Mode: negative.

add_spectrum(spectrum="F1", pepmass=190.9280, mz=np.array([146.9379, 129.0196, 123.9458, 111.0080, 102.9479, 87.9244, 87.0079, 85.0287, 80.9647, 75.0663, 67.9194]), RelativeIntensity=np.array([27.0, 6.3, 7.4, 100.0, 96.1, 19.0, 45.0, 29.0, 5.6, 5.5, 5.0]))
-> Likely inorganic or metal-containing ion. The spectrum may be mixed. RT = 1.2 min Energy setting: 57.

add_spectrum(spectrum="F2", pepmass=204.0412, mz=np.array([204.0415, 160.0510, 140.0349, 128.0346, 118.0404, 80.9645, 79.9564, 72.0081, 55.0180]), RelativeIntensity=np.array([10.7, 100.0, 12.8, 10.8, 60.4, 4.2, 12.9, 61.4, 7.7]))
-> C9H6N3O3-; most likely C9H7N3O3 as [M-H]-. No structure assigned. The spectrum may be mixed. RT = 1.2 min Energy setting: 57.
Peak assignments: 55.0180 C3H3O-; 72.0081 C2H2NO2-; 118.0404 C6H4N3- loss of C3H2O3; 160.0510 C8H6N3O- loss of CO2; 204.0415 C9H6N3O3- (precursor)

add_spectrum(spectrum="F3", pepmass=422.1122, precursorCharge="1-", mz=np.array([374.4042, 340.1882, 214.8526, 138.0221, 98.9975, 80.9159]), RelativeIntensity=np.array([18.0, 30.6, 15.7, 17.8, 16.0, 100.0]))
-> Tentative composition C17H23BrN7O-. The selected precursor is its M+2 isotope peak. RT = 1.2 min Energy setting: 57.

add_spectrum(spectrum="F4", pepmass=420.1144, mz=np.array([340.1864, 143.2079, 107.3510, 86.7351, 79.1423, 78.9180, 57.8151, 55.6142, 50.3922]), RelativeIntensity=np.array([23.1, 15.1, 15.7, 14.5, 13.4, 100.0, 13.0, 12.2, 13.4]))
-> Tentative composition C17H23BrN7O-. A better scan would help confirm this. RT = 1.2 min Energy setting: 57.
Peak assignments: 78.9180 Br-; 340.1864 C17H22N7O- loss of HBr

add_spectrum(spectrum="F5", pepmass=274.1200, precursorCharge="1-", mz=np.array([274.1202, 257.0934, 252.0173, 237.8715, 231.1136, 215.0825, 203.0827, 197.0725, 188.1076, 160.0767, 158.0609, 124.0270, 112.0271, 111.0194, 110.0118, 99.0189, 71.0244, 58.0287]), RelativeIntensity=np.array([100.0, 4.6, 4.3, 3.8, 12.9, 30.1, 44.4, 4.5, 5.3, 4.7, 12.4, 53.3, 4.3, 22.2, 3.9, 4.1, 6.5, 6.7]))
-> Likely Cyclo(S-Phe-S-Gln), NC(=O)CCC1NC(=O)C(Cc2ccccc2)NC1=O or a close isomer (C14H17N3O3, [M-H]-). Likely class: Carboxylic acids and derivatives. RT = 1.2 min Energy setting: 57.
Chance of each structure for C14H17N3O3 [M-H]-: Cyclo(S-Phe-S-Gln), NC(=O)CCC1NC(=O)C(Cc2ccccc2)NC1=O, p=0.71; none of these, p=0.29
Peak assignments: 58.0287 C2H4NO-; 71.0244 C2H3N2O-; 99.0189 C3H3N2O2-; 111.0194 C4H3N2O2-; 158.0609 C10H8NO-; 160.0767 C10H10NO-; 188.1076 C12H14NO- loss of C2H2N2O2; 197.0725 C12H9N2O- loss of C2H7NO2; 203.0827 C11H11N2O2- loss of C3H5NO; 215.0825 C12H11N2O2- loss of C2H5NO; 231.1136 C13H15N2O2- loss of HNCO; 257.0934 C14H13N2O3- loss of NH3; 274.1202 C14H16N3O3- (precursor)

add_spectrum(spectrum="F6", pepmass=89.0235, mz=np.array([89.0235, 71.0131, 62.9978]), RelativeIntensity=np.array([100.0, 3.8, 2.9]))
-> C3H5O3-; most likely C3H6O3 as [M-H]-. No structure assigned. A better scan would help confirm this. RT = 1.2 min Energy setting: 57.
Chance of each structure for C3H6O3 [M-H]-: Glyceraldehyde, O=CC(O)CO, p=0.14; Lactic acid, CC(O)C(=O)O, p=0.14; 3,3-dihydroxypropanal, O=CCC(O)O, p=0.03; none of these, p=0.69
Peak assignments: 71.0131 C3H3O2- loss of H2O; 89.0235 C3H5O3- (precursor)

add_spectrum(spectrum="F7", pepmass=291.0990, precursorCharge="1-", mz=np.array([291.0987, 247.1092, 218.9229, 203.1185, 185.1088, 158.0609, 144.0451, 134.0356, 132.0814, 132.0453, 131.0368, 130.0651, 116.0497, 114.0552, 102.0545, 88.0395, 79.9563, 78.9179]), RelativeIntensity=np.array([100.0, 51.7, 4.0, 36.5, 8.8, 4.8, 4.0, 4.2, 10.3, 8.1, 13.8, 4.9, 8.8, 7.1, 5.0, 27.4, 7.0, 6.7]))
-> Tentative composition C14H15N2O5-. RT = 1.2 min Energy setting: 57.
Peak assignments: 88.0395 C3H6NO2-; 102.0545 C4H8NO2-; 114.0552 C5H8NO2-; 116.0497 C8H6N-; 130.0651 C9H8N-; 132.0453 C8H6NO-; 132.0814 C9H10N-; 144.0451 C9H6NO-; 158.0609 C10H8NO-; 185.1088 C12H13N2-; 203.1185 C12H15N2O- loss of C2O4; 247.1092 C13H15N2O3- loss of CO2; 291.0987 C14H15N2O5- (precursor)

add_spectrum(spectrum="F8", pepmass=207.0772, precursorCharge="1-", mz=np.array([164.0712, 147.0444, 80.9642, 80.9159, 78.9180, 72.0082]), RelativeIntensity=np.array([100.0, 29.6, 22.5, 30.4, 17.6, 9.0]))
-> Likely N-carbamoylphenylalanine, NC(=O)NC(Cc1ccccc1)C(=O)O (C10H12N2O3, [M-H]-). Likely class: Carboxylic acids and derivatives. RT = 1.3 min Energy setting: 57.
Chance of each structure for C10H12N2O3 [M-H]-: N-carbamoylphenylalanine, NC(=O)NC(Cc1ccccc1)C(=O)O, p=0.77; none of these, p=0.23
Peak assignments: 72.0082 C2H2NO2-; 147.0444 C9H7O2- loss of CH4N2O; 164.0712 C9H10NO2- loss of HNCO

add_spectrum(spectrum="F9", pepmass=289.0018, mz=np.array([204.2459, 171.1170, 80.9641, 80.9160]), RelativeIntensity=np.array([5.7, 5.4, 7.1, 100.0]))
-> Likely inorganic or metal-containing ion. RT = 1.3 min Energy setting: 57.

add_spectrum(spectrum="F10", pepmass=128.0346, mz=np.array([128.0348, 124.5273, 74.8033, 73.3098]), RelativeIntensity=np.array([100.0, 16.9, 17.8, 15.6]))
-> Tentative composition C5H6NO3-. A better scan would help confirm this. RT = 1.3 min Energy setting: 57.

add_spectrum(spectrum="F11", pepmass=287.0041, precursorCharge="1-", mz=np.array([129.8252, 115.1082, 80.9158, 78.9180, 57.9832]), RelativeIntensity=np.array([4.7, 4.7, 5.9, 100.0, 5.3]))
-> [M-H]- of C10H13BrN2O3; best candidate, uncertain: Propallylonal, C=C(Br)CC1(C(C)C)C(=O)NC(=O)NC1=O. A better scan would help confirm this. RT = 1.3 min Energy setting: 57.
Chance of each structure for C10H13BrN2O3 [M-H]-: Propallylonal, C=C(Br)CC1(C(C)C)C(=O)NC(=O)NC1=O, p=0.63; none of these, p=0.37
Peak assignments: 78.9180 Br-

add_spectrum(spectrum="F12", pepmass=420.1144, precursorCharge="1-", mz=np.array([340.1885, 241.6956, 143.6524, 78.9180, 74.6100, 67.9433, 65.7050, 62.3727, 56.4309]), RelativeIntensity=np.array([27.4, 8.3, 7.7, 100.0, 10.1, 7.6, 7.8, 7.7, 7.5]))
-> Tentative composition C17H23BrN7O-. A better scan would help confirm this. RT = 1.3 min Energy setting: 57.
Peak assignments: 78.9180 Br-; 340.1885 C17H22N7O- loss of HBr

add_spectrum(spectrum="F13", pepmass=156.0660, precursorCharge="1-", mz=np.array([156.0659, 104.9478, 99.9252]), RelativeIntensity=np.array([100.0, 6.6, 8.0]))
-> Tentative composition C7H10NO3-. A better scan would help confirm this. RT = 1.3 min Energy setting: 57.

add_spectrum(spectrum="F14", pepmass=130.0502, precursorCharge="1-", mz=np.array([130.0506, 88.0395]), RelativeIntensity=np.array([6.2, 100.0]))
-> Composition C5H8NO3-; not identified further. A better scan would help confirm this. RT = 1.3 min Energy setting: 57.
Chance of each structure for C5H9NO3 [M-H]-: N-acetylalanine, CC(=O)NC(C)C(=O)O, p=0.19; none of these, p=0.81
Peak assignments: 88.0395 C3H6NO2- loss of C2H2O; 130.0506 C5H8NO3- (precursor)

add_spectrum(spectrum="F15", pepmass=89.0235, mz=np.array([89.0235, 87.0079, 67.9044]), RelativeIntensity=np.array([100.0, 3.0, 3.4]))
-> Composition C3H5O3-; not identified further. A better scan would help confirm this. RT = 1.3 min Energy setting: 57.

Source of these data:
Instrument: Thermo Q Exactive HF hybrid Orbitrap
Sample: run type: pooled QC; chromatography: HILIC; ACQUITY UPLC BEH Amide (150 x 2.1mm,1.7um); material: Media; sample source: bacterial growth media; factor: Pool
Data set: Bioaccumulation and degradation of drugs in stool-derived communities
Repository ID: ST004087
